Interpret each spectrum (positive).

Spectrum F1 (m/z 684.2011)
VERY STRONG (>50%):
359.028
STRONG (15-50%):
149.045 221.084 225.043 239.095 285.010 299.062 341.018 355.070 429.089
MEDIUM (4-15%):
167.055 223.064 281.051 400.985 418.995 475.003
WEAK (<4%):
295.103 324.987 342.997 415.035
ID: Likely siloxane background ion. (p = 0.95). It comes off at 3700 s.

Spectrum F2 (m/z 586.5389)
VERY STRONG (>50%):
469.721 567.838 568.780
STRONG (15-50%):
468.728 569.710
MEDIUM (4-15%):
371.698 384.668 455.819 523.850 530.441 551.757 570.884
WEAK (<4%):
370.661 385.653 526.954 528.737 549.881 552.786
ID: Best ion formula, uncertain: C35H72NO5+. This scan alone may not settle the call. Some main peaks are unassigned, so the spectrum may be mixed. It comes off at 3694 s.

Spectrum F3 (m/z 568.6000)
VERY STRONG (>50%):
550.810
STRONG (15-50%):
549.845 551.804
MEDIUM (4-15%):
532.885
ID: Best ion formula, uncertain: C37H78NO2+. This scan alone may not settle the call. It comes off at 3676 s.

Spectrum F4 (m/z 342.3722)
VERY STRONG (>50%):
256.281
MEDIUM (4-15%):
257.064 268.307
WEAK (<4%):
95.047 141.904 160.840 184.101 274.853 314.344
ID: Composition C22H48NO+; not identified further. This scan alone may not settle the call. Some main peaks are unassigned, so the spectrum may be mixed. It comes off at 3670 s.

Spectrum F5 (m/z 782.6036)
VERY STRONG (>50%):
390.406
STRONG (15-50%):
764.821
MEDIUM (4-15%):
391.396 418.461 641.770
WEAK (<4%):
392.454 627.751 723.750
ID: Best ion formula, uncertain: C45H85NO7P+. This scan alone may not settle the call. It comes off at 3700 s.

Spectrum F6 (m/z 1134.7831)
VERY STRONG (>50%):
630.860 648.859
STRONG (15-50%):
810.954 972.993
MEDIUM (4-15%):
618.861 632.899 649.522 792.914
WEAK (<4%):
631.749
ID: Composition C60H112NO18+; not identified further. This scan alone may not settle the call. Some main peaks are unassigned, so the spectrum may be mixed. It comes off at 3701 s.

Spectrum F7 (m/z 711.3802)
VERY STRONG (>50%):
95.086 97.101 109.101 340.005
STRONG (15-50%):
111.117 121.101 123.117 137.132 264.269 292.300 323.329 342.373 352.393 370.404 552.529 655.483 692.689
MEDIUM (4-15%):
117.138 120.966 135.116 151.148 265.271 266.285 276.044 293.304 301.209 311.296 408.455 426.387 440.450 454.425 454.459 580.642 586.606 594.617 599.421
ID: By mass alone: 151.148 C11H19+, 137.132 C10H17+, 135.116 C10H15+, 123.117 C9H15+, 121.101 C9H13+, 117.138 C6H17N2+, 111.117 C8H15+, 109.101 C8H13+, 97.101 C7H13+, 95.086 C7H11+. It comes off at 3690 s.

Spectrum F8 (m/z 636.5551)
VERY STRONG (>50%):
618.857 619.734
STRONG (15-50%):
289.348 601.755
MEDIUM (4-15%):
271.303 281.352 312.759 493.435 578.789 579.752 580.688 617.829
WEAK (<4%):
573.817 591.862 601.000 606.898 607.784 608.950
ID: Best ion formula, uncertain: C39H74NO5+. This scan alone may not settle the call. It comes off at 3697 s.

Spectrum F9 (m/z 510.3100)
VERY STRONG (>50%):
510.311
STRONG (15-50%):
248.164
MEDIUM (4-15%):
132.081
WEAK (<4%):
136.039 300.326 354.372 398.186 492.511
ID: [M+H]+ of C33H39N3O2, probably Cyasorb, CCCCCCCCOc1ccc(-c2nc(-c3ccc(C)cc3C)nc(-c3ccc(C)cc3C)n2)c(O)c1. Class: Phenol ethers. (p = 0.82). It comes off at 3701 s.
Assigned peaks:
  132.081 = C9H10N+
  136.039 = C7H6NO2+
  248.164 = C15H22NO2+
  398.186 = C25H24N3O2+
  510.311 = C33H40N3O2+ precursor
Possible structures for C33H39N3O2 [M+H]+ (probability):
  Cyasorb, CCCCCCCCOc1ccc(-c2nc(-c3ccc(C)cc3C)nc(-c3ccc(C)cc3C)n2)c(O)c1 0.82
  CCCCC(CC)COc1ccc(-c2nc(-c3ccc(C)cc3C)nc(-c3ccc(C)cc3C)n2)c(O)c1 0.03
  something else 0.15

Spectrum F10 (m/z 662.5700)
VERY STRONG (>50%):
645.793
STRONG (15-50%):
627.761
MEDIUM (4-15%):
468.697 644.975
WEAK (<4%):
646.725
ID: Composition C41H76NO5+; not identified further. This scan alone may not settle the call. Some main peaks are unassigned, so the spectrum may be mixed. It comes off at 3682 s.

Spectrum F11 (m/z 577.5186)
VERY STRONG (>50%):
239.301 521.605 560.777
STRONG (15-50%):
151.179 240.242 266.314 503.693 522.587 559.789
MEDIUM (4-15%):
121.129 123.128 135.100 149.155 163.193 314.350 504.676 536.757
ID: Composition C37H69O4+; not identified further. This scan alone may not settle the call. It comes off at 3709 s.

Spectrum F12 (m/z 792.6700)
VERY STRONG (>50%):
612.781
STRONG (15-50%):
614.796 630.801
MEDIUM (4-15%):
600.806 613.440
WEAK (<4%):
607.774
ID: Composition C48H90NO7+; not identified further. This scan alone may not settle the call. Some main peaks are unassigned, so the spectrum may be mixed. It comes off at 3712 s.

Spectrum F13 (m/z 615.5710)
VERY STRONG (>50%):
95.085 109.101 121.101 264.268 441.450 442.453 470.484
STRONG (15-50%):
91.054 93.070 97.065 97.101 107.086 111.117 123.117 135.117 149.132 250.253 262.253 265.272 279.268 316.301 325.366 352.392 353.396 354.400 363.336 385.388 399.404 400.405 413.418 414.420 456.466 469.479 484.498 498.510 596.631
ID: Best ion formula, uncertain: C41H75O3+. (p = 0.51). It comes off at 3694 s.
Assigned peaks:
  91.054 = C7H7+
  93.070 = C7H9+
  95.085 = C7H11+
  97.065 = C6H9O+
  97.101 = C7H13+
  107.086 = C8H11+
  109.101 = C8H13+
  111.117 = C8H15+
  121.101 = C9H13+
  123.117 = C9H15+
  135.117 = C10H15+
  149.132 = C11H17+
  279.268 = C19H35O+
  400.405 = C29H52+•
  414.420 = C30H54+•
  442.453 = C32H58+•
  469.479 = C34H61+
  470.484 = C34H62+•
  484.498 = C35H64+•
Possible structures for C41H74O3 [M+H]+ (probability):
  CCCCCC=CCC=CCCCCCCCCC1(CCCCCCCCC=CCC=CCCCCC)OCC(CCO)O1 0.38
  something else 0.62

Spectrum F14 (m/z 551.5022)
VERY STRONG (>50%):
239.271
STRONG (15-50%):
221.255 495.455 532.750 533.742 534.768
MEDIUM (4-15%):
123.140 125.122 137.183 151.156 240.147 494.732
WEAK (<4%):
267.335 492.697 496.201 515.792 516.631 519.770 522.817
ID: Best ion formula, uncertain: C35H67O4+. It comes off at 3697 s.

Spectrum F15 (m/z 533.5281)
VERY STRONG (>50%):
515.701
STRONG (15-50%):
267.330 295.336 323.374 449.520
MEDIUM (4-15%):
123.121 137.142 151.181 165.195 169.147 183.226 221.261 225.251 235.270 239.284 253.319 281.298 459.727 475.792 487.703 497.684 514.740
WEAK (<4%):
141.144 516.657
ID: Composition C36H69O2+; not identified further. This scan alone may not settle the call. Some main peaks are unassigned, so the spectrum may be mixed. It comes off at 3706 s.

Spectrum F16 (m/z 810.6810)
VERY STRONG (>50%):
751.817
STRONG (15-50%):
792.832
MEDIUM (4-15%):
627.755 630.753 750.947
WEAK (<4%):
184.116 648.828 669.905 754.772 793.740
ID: Best ion formula, uncertain: C48H92NO8+. Another ion of the same compound would help confirm this. Some main peaks are unassigned, so the spectrum may be mixed. It comes off at 3710 s.

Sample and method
Source: Homo sapiens
Acquired on: LTQ Orbitrap Velos
This injection: material: primary human airway epithelial cells; treatment: mock infection; time: 48 h; method: lipidomics LC-MS/MS positive mode, HSS T3 column, LTQ Orbitrap Velos
Data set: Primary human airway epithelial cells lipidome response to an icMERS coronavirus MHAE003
